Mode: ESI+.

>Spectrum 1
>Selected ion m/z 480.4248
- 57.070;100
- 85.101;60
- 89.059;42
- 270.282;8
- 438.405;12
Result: Ion C26H58NO6+, likely [M+NH4]+ of C26H54O6; structure open. Retention time: 901 s.
Peak assignments: 57.070 = C4H9+; 85.101 = C6H13+
Candidates for C26H54O6 [M+NH4]+, with the chance of each: 2-[2-[2-[2-(2-hexadecoxyethoxy)ethoxy]ethoxy]ethoxy]ethanol, CCCCCCCCCCCCCCCCOCCOCCOCCOCCOCCO (0.36); CCCCCCCCC(CO)OCCOCCOCCOC(CO)CCCCCCCC (0.03); not listed (0.61)

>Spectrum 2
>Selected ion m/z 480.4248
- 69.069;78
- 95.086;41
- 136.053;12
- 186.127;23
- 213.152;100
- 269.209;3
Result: Best ion formula, uncertain: C26H58NO6+. This scan alone may not settle the call. Retention time: 901 s.

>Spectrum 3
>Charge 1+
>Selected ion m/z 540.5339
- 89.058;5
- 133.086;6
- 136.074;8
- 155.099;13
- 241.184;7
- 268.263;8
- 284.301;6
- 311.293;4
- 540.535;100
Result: Best ion formula, uncertain: C34H70NO3+. This scan alone may not settle the call. Retention time: 902 s.

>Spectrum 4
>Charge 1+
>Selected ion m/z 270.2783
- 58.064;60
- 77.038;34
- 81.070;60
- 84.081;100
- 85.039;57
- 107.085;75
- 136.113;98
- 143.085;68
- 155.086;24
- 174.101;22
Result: Best ion formula, uncertain: C17H36NO+. Retention time: 902 s.

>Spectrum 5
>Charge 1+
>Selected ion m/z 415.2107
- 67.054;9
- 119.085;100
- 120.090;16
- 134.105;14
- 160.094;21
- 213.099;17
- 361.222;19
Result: Best ion formula, uncertain: C24H31O6+. Retention time: 903 s.
Peak assignments: 67.054 = C5H7+; 119.085 = C9H11+
Candidates, with the chance of each: Schizandrin, COc1cc2c(c(OC)c1OC)-c1c(cc(OC)c(OC)c1OC)CC(C)(O)C(C)C2 as [M+H-H2O]+ (0.30); Dimethyldibenzylidene sorbitol, Cc1ccc(C2OC3COC(c4ccc(C)c(C)c4)OC3C(C(O)CO)O2)cc1C as [M+H]+ (0.05); not listed (0.65)

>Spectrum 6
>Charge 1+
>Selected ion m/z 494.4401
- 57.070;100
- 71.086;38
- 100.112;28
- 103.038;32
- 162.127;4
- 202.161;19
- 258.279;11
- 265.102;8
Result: Best ion formula, uncertain: C27H60NO6+. This scan alone may not settle the call. Retention time: 903 s.
Peak assignments: 57.070 = C4H9+; 71.086 = C5H11+; 103.038 = C4H7O3+; 258.279 = C16H36NO+

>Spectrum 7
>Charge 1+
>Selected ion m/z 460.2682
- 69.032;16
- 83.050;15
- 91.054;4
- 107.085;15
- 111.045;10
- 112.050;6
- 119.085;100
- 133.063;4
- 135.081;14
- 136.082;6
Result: The ion is C26H38NO6+. This scan alone may not settle the call. Retention time: 904 s.
Peak assignments: 69.032 = C4H5O+; 83.050 = C5H7O+; 91.054 = C7H7+; 107.085 = C8H11+; 111.045 = C6H7O2+; 119.085 = C9H11+; 135.081 = C9H11O+

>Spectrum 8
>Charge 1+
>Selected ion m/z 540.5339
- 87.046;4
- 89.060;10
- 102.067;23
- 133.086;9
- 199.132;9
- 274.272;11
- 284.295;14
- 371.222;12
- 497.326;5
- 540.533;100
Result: Best ion formula, uncertain: C34H70NO3+. Retention time: 904 s.
Peak assignments: 199.132 = C11H19O3+; 284.295 = C18H38NO+; 540.533 = precursor

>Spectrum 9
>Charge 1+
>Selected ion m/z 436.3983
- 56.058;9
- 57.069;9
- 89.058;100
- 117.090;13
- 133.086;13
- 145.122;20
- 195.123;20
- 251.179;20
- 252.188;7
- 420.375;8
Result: Ion C24H54NO5+, likely [M+NH4]+ of C24H50O5; structure open. Retention time: 904 s.

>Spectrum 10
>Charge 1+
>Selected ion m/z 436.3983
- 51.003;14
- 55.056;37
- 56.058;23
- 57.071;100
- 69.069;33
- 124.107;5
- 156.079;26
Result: Best ion formula, uncertain: C24H54NO5+. This scan alone may not settle the call. Retention time: 904 s.

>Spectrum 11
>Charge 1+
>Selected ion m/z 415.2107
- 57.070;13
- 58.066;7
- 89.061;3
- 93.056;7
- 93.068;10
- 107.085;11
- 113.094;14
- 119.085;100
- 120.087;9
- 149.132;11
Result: Best ion formula, uncertain: C24H31O6+. Retention time: 904 s.
Peak assignments: 57.070 = C4H9+; 107.085 = C8H11+; 119.085 = C9H11+; 149.132 = C11H17+
Candidates for C24H30O6 [M+H]+, with the chance of each: Austinoneol, C=C1C2(C)CC3=C(C)C4(C=CC(=O)OC4(C)C)CCC3(C)C1(C(=O)OC)C(=O)C2O (0.10); not listed (0.90)

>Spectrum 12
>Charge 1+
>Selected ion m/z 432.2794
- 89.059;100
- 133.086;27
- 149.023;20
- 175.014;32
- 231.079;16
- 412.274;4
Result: By mass alone: 133.086 C6H13O3+, 89.059 C4H9O2+. Often a marker: 133.086 (polyethylene glycol unit), 89.059 (polyethylene glycol unit); isomers are possible. No confident formula. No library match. Retention time: 905 s.

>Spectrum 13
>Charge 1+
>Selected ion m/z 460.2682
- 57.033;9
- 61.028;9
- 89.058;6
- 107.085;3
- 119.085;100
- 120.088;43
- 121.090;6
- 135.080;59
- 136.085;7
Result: The ion is C26H38NO6+. This scan alone may not settle the call. Retention time: 906 s.
Peak assignments: 57.033 = C3H5O+; 61.028 = C2H5O2+; 119.085 = C9H11+; 135.080 = C9H11O+

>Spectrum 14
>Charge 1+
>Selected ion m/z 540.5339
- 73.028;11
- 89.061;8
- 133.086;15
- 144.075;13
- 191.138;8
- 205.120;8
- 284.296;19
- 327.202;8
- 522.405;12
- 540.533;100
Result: The ion is C34H70NO3+. This scan alone may not settle the call. Retention time: 906 s.

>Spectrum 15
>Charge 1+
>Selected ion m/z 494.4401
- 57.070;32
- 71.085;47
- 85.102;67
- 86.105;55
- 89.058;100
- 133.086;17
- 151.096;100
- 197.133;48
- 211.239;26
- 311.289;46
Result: Best ion formula, uncertain: C27H60NO6+. Retention time: 906 s.

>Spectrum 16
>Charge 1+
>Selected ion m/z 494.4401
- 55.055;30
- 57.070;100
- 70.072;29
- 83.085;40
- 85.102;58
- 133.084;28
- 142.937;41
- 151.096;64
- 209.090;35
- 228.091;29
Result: Ion C27H60NO6+, likely [M+NH4]+ of C27H56O6; structure open. Retention time: 906 s.
Peak assignments: 55.055 = C4H7+; 57.070 = C4H9+; 83.085 = C6H11+; 85.102 = C6H13+; 151.096 = C6H15O4+
Candidates for C27H56O6 [M+NH4]+, with the chance of each: CCCCCCCCCCCCCCCCCOCCOCCOCCOCCOCCO (0.30); CCCCCCCCCCCCCCCCCCOCC(O)COCCOCCOCCO (0.07); not listed (0.63)

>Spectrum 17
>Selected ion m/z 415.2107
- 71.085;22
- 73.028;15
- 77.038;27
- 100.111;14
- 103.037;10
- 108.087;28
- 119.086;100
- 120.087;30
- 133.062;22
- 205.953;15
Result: Best ion formula, uncertain: C24H31O6+. Retention time: 907 s.
Peak assignments: 71.085 = C5H11+; 73.028 = C3H5O2+; 77.038 = C6H5+; 119.086 = C9H11+

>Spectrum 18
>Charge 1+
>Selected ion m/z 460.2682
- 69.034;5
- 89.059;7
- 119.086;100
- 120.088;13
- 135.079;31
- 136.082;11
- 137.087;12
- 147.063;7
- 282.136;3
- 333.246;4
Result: The ion is C26H38NO6+. This scan alone may not settle the call. Retention time: 907 s.
Peak assignments: 69.034 = C4H5O+; 119.086 = C9H11+

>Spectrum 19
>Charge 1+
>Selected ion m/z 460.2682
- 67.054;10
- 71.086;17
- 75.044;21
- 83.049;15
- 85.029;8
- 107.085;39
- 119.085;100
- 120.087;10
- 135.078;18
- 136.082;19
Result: The ion is C26H38NO6+. This scan alone may not settle the call. Retention time: 907 s.
Peak assignments: 67.054 = C5H7+; 71.086 = C5H11+; 75.044 = C3H7O2+; 83.049 = C5H7O+; 85.029 = C4H5O2+; 107.085 = C8H11+; 119.085 = C9H11+

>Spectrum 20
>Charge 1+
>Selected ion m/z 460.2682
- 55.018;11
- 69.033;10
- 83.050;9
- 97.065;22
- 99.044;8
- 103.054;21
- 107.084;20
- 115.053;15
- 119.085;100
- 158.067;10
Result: The ion is C26H38NO6+. This scan alone may not settle the call. Retention time: 907 s.
Peak assignments: 55.018 = C3H3O+; 69.033 = C4H5O+; 83.050 = C5H7O+; 97.065 = C6H9O+; 99.044 = C5H7O2+; 103.054 = C8H7+; 115.053 = C9H7+; 119.085 = C9H11+

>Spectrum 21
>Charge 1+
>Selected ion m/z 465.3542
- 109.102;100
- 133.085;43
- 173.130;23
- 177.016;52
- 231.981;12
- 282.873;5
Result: Best ion formula, uncertain: C26H50NaO5+. Retention time: 908 s.
Peak assignments: 109.102 = C8H13+

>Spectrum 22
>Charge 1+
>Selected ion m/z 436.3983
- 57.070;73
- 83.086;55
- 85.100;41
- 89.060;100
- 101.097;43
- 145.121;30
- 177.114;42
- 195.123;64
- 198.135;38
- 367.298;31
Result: Ion C24H54NO5+, likely [M+NH4]+ of C24H50O5; structure open. Retention time: 909 s.
Peak assignments: 57.070 = C4H9+; 83.086 = C6H11+; 85.100 = C6H13+; 101.097 = C6H13O+; 145.121 = C8H17O2+; 195.123 = C8H19O5+
Candidates for C24H50O5 [M+NH4]+, with the chance of each: 2-[2-[2-(2-hexadecoxyethoxy)ethoxy]ethoxy]ethanol, CCCCCCCCCCCCCCCCOCCOCCOCCOCCO (0.46); 2-[2-[2-(2-hexadecan-6-yloxyethoxy)ethoxy]ethoxy]ethanol, CCCCCCCCCCC(CCCCC)OCCOCCOCCOCCO (0.03); not listed (0.51)

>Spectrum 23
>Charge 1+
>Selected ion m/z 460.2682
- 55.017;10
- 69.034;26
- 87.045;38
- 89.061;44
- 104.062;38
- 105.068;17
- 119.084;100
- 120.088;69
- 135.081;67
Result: The ion is C26H38NO6+. This scan alone may not settle the call. Retention time: 909 s.
Peak assignments: 55.017 = C3H3O+; 69.034 = C4H5O+; 87.045 = C4H7O2+; 104.062 = C8H8+•; 119.084 = C9H11+; 135.081 = C9H11O+

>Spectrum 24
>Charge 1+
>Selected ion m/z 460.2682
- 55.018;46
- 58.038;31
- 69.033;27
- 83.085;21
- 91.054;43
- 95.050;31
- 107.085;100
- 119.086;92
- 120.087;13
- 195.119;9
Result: The ion is C26H38NO6+. This scan alone may not settle the call. Retention time: 910 s.
Peak assignments: 55.018 = C3H3O+; 69.033 = C4H5O+; 83.085 = C6H11+; 91.054 = C7H7+; 95.050 = C6H7O+; 107.085 = C8H11+; 119.086 = C9H11+

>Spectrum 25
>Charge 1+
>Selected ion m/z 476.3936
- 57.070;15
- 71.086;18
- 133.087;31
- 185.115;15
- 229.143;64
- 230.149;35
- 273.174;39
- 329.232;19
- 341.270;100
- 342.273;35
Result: Ion C26H54NO6+, likely [M+NH4]+ of C26H50O6; structure open. Much of the strong signal is not assigned to this ion. Retention time: 911 s.

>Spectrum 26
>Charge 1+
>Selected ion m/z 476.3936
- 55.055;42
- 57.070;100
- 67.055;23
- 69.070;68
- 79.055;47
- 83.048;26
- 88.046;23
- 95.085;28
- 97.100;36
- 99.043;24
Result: Tentatively 2-[2-(2-octanoyloxyethoxy)ethoxy]ethyl dodecanoate, CCCCCCCCCCCC(=O)OCCOCCOCCOC(=O)CCCCCCC or a related isomer (C26H50O6, [M+NH4]+). Retention time: 911 s.
Peak assignments: 55.055 = C4H7+; 57.070 = C4H9+; 67.055 = C5H7+; 69.070 = C5H9+; 79.055 = C6H7+; 83.048 = C5H7O+; 95.085 = C7H11+; 97.100 = C7H13+; 99.043 = C5H7O2+

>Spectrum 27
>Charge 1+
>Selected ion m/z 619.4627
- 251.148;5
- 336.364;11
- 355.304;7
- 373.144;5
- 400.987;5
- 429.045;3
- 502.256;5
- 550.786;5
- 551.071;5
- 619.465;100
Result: Best ion formula, uncertain: C34H64N2NaO6+. This scan alone may not settle the call. Retention time: 911 s.

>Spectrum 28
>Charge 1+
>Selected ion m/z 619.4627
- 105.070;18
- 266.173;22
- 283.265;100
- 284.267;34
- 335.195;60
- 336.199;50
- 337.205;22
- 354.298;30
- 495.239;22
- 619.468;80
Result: Ion C34H64N2NaO6+, likely [M+Na]+ of C34H64N2O6; structure open. Retention time: 911 s.

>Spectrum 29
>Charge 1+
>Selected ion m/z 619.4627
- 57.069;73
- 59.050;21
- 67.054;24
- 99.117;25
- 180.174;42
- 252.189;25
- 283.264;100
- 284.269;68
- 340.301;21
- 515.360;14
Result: Ion C34H64N2NaO6+, likely [M+Na]+ of C34H64N2O6; structure open. This scan alone may not settle the call. Retention time: 912 s.
Peak assignments: 57.069 = C4H9+; 59.050 = C3H7O+; 67.054 = C5H7+; 99.117 = C7H15+; 180.174 = C12H22N+; 283.264 = C18H35O2+; 340.301 = C24H38N+

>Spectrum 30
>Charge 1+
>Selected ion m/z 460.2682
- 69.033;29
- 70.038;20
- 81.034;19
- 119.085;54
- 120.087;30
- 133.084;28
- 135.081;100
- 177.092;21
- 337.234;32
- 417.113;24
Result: The ion is C26H38NO6+. This scan alone may not settle the call. Retention time: 912 s.
Peak assignments: 69.033 = C4H5O+; 81.034 = C5H5O+; 119.085 = C9H11+; 135.081 = C9H11O+; 177.092 = C11H13O2+

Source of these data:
Species: Tolypocladium inflatum
Mass spectrometer: 6545 Q-TOF LC/MS
Preparation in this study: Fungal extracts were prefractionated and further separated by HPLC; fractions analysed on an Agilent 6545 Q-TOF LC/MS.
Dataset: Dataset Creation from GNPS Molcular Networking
Tags: fungi, peptaibols, peptaibiotics, tolypocladamide
Accession: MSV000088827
